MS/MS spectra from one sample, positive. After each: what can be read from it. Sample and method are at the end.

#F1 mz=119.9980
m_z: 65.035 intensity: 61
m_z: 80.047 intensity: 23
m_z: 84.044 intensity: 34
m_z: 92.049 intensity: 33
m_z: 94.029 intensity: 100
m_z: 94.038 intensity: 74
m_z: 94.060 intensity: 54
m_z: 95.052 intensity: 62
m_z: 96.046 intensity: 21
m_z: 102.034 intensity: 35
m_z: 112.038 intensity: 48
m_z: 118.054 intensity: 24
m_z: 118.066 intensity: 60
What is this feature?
Formula: undetermined. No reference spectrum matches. Eluted at 131 s.

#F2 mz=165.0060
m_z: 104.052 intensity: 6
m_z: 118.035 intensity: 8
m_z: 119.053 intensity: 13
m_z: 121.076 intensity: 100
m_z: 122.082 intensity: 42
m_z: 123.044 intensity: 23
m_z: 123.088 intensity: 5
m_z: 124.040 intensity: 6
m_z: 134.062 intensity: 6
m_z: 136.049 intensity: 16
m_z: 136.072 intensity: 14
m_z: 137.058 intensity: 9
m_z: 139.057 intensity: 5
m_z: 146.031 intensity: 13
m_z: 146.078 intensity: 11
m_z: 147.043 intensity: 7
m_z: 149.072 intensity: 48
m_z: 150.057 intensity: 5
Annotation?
Formula: undetermined. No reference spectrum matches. Eluted at 133 s.

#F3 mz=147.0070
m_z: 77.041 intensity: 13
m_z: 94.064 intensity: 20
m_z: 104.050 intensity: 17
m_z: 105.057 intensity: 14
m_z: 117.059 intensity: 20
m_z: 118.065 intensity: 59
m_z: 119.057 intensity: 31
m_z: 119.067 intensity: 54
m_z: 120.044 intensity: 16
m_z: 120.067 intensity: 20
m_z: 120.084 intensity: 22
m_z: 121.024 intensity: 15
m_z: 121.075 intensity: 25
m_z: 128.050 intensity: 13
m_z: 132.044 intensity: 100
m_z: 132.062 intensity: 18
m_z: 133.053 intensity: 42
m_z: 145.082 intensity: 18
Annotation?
Formula: undetermined. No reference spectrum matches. Eluted at 145 s.

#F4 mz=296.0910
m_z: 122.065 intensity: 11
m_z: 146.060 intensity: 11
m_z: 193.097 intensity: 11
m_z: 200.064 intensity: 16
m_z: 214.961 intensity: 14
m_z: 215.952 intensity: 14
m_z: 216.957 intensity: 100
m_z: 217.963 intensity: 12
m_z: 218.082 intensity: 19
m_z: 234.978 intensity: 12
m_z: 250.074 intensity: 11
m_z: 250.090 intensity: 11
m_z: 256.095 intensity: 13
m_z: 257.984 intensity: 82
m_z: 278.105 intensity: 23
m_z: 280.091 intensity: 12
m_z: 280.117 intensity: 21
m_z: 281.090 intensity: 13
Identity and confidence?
Formula: undetermined. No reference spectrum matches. Eluted at 126 s.

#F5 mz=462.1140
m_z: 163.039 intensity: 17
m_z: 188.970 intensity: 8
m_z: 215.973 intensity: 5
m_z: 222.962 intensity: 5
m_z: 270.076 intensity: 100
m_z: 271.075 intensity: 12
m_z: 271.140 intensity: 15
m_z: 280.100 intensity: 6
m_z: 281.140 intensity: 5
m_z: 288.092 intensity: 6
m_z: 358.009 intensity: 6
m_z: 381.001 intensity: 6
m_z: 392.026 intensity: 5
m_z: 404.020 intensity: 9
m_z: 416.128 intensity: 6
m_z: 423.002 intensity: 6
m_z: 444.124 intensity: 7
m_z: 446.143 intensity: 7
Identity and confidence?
Formula: undetermined. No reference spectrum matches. Eluted at 130 s.

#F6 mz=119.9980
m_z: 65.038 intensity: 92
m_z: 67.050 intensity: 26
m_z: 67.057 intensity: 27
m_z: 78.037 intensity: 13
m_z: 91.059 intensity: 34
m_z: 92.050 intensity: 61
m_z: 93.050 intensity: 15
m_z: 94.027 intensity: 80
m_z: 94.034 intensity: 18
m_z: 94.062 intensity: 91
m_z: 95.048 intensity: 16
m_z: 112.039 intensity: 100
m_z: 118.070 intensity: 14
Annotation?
Formula: undetermined. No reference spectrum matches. Eluted at 130 s.

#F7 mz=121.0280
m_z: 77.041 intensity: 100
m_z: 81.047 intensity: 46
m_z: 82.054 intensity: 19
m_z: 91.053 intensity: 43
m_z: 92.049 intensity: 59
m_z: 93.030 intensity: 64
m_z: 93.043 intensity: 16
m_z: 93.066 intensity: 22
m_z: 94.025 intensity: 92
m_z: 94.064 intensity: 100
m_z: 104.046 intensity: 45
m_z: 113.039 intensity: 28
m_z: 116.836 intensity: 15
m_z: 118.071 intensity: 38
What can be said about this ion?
Formula: undetermined. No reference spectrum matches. Eluted at 129 s.

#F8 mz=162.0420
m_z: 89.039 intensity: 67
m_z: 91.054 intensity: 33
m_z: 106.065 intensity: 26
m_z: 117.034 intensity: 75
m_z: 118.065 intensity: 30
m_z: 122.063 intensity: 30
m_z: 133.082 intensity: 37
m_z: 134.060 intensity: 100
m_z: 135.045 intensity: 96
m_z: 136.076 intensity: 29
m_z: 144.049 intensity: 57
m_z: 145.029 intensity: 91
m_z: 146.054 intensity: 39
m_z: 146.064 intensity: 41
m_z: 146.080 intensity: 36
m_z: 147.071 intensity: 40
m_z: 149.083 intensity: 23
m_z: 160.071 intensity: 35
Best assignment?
Fragments with one fitting formula: 89.039 C7H5+. Formula: undetermined. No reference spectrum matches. Eluted at 142 s.

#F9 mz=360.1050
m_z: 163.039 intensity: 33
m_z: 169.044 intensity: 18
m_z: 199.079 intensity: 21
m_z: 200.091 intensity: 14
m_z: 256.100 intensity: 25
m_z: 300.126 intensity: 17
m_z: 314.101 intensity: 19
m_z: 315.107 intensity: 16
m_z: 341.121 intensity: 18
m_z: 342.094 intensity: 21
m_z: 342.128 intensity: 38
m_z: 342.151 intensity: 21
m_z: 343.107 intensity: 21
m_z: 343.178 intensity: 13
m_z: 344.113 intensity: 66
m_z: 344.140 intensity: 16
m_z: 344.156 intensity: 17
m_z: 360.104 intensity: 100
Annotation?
Losses from the precursor: H2O to 342.094, CH2O2 to 314.101. Formula: undetermined. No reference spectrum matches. Eluted at 139 s.

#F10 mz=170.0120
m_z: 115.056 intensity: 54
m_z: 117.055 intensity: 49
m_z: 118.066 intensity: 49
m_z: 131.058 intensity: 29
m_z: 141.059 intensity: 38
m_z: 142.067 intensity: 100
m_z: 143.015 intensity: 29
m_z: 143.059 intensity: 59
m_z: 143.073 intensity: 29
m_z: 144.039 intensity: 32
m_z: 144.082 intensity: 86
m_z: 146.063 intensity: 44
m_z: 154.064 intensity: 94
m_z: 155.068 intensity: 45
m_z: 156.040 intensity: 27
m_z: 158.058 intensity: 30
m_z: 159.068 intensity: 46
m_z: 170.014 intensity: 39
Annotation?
Formula: undetermined. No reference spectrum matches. Eluted at 141 s.

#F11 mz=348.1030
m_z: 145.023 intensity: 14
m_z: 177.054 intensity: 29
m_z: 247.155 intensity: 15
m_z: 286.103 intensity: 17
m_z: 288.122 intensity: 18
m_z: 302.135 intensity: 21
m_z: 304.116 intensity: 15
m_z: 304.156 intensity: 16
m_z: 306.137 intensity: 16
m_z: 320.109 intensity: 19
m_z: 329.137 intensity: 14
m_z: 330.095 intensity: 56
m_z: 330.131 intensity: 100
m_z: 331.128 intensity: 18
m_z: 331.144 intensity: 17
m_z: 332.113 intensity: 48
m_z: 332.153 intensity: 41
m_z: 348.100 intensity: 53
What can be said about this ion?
Losses from the precursor: CO to 320.109, C8H13NO5 to 145.023. Formula: undetermined. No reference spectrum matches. Eluted at 139 s.

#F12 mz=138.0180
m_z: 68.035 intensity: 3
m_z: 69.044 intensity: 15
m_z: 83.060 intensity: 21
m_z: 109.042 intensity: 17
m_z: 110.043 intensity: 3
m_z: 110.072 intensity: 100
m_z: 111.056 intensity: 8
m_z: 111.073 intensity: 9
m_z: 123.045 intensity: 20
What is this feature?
Formula: undetermined. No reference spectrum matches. Eluted at 139 s.

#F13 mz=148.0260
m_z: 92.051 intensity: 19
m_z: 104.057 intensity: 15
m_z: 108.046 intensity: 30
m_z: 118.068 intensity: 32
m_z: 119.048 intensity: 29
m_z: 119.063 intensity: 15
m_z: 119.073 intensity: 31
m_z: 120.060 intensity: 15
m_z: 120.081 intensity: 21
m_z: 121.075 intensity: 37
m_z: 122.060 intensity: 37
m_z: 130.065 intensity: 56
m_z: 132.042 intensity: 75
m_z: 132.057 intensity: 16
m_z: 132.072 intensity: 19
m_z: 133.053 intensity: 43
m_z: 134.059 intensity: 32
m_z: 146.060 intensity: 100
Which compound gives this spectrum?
Formula: undetermined. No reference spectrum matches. Eluted at 136 s.

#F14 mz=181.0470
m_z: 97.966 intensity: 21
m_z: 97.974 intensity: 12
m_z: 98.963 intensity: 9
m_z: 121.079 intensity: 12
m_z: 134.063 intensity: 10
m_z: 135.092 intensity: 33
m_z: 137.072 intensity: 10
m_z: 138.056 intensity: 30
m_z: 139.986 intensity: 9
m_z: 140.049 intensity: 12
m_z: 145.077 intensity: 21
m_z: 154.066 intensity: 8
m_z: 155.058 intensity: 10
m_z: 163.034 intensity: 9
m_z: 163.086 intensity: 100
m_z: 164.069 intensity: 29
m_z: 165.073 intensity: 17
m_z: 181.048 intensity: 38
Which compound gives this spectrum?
Formula: undetermined. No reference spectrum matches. Eluted at 133 s.

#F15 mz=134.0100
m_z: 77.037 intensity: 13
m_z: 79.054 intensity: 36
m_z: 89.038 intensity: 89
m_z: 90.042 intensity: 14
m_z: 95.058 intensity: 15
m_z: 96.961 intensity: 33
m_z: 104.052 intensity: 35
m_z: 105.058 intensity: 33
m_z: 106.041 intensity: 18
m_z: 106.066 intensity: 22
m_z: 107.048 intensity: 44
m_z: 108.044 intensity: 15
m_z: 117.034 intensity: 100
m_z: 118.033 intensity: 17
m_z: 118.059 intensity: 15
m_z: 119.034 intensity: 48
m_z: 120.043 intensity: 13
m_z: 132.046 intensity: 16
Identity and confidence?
Formula: undetermined. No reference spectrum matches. Eluted at 132 s.

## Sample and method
Organism or sample type: Lecanicillium psalliotae
MS platform: Xevo TQ MS
Sample: strain: H35; medium: coffee
Title: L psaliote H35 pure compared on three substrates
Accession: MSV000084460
